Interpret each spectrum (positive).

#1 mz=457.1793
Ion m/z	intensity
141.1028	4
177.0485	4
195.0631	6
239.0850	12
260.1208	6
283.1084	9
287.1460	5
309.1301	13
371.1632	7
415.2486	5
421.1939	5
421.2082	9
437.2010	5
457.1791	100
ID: Not annotated. Retention 2.5 min. Energy setting: 15.

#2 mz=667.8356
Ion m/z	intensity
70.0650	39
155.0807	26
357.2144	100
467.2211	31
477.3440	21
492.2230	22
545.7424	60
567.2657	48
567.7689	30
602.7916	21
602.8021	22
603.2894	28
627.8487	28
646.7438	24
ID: Likely multiply charged ion. This ion alone may not settle the call. Retention 3.2 min. Energy setting: 15.

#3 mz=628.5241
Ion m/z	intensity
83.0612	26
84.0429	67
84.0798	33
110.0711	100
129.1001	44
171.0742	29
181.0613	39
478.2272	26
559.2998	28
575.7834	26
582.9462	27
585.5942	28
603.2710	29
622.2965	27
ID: Not annotated. The spectrum may be mixed. Retention 2.3 min. Energy setting: 15.

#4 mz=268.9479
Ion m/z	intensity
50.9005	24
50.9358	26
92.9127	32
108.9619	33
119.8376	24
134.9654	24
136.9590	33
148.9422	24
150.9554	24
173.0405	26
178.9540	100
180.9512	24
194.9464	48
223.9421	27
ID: Unknown. Retention 0.6 min. Energy setting: 15.

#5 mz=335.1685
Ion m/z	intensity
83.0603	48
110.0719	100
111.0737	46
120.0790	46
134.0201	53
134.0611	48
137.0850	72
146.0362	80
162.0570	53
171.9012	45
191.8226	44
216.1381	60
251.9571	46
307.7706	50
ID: Unassigned. The spectrum may be mixed. Retention 1.9 min. Energy setting: 15.

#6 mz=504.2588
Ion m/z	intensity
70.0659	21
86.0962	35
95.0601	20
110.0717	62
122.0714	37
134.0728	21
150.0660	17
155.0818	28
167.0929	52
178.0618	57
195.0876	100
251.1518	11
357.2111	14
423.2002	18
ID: No confident match or formula. Retention 3.1 min. Energy setting: 15.

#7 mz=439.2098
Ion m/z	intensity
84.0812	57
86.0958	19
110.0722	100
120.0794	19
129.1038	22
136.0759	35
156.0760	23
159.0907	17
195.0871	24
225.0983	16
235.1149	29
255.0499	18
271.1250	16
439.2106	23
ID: Unknown. The spectrum may be mixed. Retention 2.0 min. Energy setting: 15.

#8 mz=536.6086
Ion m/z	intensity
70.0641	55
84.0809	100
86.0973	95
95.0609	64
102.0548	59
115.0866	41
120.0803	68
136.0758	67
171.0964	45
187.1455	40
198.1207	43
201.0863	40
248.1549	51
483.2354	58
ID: Tentative formulas, best first: C37H78N+ 0.08. The spectrum may be mixed. Retention 2.3 min. Energy setting: 15.

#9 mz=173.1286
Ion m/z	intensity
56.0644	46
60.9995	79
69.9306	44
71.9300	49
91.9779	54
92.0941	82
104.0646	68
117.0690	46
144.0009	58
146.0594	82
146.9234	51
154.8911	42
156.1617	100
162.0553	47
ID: No annotation. Retention 2.9 min. Energy setting: 15.

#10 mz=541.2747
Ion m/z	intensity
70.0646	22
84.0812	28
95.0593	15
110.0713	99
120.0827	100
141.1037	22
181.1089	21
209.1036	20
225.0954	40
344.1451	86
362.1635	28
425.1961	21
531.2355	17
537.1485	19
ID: Not annotated. The spectrum may be mixed. Retention 3.5 min. Energy setting: 15.

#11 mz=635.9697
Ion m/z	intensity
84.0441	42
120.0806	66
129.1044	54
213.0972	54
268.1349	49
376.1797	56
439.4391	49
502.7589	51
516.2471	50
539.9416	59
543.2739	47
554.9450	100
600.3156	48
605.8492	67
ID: Not annotated. The spectrum may be mixed. Retention 3.7 min. Energy setting: 15.

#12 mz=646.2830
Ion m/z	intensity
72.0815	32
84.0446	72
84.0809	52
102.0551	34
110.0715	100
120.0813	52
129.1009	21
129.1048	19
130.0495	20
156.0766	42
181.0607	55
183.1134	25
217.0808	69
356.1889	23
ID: No annotation. The spectrum may be mixed. Retention 2.2 min. Energy setting: 15.

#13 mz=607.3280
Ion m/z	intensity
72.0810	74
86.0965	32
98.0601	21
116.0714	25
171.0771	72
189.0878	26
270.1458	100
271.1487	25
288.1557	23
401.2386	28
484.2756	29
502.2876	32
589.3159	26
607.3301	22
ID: Ion C25H47N6O11+, likely [M+H]+ of C25H46N6O11; structure open. Retention 2.0 min. Energy setting: 15.
Annotated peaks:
607.3301 precursor
589.3159 C25H45N6O10+ (H2O lost)
502.2876 C22H40N5O8+
288.1557 C12H22N3O5+
270.1458 C12H20N3O4+
171.0771 C7H11N2O3+
116.0714 C5H10NO2+
98.0601 C5H8NO+
86.0965 C5H12N+
72.0810 C4H10N+

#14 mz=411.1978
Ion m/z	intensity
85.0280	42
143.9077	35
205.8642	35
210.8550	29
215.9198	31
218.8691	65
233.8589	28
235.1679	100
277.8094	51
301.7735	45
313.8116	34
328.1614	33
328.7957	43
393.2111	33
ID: Precursor loses C6H8O6 to 235.1679. Retention 3.7 min. Energy setting: 15.

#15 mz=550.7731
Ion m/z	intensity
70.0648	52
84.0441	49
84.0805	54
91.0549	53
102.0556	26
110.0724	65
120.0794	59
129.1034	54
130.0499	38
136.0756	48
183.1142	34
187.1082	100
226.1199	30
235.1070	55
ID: No annotation. The spectrum may be mixed. Retention 2.1 min. Energy setting: 15.

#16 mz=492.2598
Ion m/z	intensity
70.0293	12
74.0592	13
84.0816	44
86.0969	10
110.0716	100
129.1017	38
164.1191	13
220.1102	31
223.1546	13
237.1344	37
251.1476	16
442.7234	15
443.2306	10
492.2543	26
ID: No annotation. Retention 2.0 min. Energy setting: 15.

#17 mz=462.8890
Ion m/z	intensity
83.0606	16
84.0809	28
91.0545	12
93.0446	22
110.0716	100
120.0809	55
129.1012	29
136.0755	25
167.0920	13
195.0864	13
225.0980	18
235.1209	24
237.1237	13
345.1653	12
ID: Unassigned. The spectrum may be mixed. Retention 2.0 min. Energy setting: 15.

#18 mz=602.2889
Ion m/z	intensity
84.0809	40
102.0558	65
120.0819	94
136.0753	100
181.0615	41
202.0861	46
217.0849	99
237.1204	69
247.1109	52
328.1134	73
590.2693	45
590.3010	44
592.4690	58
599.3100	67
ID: No annotation. The spectrum may be mixed. Retention 2.7 min. Energy setting: 15.

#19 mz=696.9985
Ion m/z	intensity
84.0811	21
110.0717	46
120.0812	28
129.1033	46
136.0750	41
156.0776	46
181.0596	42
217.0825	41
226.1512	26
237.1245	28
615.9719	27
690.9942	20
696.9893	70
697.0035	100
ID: No annotation. The spectrum may be mixed. Retention 3.3 min. Energy setting: 15.

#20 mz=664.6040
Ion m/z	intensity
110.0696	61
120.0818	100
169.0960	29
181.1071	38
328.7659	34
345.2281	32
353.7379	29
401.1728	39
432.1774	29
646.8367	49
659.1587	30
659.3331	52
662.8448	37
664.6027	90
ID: Not annotated. The spectrum may be mixed. Retention 2.9 min. Energy setting: 15.

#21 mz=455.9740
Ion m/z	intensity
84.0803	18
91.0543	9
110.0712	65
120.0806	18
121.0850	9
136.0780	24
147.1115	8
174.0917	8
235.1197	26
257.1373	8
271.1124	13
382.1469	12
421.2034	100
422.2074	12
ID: Unknown. The spectrum may be mixed. Retention 2.3 min. Energy setting: 15.

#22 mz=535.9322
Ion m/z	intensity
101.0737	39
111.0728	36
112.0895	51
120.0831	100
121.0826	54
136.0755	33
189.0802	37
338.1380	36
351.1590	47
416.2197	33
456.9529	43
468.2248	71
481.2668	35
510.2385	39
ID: No confident match or formula. The spectrum may be mixed. Retention 2.7 min. Energy setting: 15.

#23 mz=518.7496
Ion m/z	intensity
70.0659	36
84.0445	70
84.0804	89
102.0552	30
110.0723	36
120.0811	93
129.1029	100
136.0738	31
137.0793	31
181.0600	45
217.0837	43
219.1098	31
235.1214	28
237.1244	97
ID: Unassigned. The spectrum may be mixed. Retention 2.2 min. Energy setting: 15.

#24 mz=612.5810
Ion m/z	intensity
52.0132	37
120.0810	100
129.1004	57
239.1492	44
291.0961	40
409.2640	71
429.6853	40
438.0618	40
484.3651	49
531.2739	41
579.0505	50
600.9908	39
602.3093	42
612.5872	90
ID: Not annotated. The spectrum may be mixed. Retention 3.7 min. Energy setting: 15.

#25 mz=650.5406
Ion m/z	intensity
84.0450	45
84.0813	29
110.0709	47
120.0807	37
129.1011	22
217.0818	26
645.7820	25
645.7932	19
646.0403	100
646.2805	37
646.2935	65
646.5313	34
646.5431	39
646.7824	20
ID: Unknown. The spectrum may be mixed. Retention 2.1 min. Energy setting: 15.

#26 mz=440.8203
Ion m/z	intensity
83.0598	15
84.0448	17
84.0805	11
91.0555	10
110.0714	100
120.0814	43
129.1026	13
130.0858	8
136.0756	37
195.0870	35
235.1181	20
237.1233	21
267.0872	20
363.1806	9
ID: Unknown. The spectrum may be mixed. Retention 2.1 min. Energy setting: 15.

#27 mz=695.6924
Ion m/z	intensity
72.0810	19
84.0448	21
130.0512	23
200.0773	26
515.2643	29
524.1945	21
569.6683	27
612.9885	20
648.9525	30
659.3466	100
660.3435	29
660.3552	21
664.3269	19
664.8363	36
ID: No annotation. The spectrum may be mixed. Retention 3.1 min. Energy setting: 15.

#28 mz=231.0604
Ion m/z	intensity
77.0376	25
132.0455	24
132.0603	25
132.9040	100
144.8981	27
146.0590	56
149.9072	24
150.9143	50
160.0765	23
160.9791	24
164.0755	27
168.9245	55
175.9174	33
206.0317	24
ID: Unassigned. Retention 2.8 min. Energy setting: 15.

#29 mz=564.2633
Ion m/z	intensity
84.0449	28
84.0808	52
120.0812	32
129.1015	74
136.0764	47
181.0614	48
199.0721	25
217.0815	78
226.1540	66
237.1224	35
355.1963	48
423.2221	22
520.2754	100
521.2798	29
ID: Precursor loses CO2 to 520.2754. The spectrum may be mixed. Retention 2.5 min. Energy setting: 15.

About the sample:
Instrument: Waters SYNAPT G2-S
